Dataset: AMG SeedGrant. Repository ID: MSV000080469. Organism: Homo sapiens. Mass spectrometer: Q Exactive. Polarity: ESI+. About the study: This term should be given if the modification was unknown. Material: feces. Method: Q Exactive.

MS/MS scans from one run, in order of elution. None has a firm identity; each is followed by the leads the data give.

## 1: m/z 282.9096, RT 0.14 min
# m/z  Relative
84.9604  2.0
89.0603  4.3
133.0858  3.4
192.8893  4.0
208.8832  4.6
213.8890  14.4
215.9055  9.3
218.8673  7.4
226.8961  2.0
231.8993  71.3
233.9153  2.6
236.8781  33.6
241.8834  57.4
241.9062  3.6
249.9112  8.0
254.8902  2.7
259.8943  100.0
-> Likely inorganic or metal-containing ion. Estimated probability 0.80.

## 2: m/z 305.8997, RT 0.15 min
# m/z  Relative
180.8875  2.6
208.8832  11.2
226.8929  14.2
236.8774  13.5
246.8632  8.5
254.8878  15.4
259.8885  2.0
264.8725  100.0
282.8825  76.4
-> Likely inorganic or metal-containing ion. Estimated probability 0.80.

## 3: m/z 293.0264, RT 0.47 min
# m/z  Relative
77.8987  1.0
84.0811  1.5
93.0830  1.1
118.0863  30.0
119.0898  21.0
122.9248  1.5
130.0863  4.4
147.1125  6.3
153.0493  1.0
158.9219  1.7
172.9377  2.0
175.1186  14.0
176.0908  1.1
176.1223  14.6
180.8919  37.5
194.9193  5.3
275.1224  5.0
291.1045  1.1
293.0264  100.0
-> No confident formula. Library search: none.
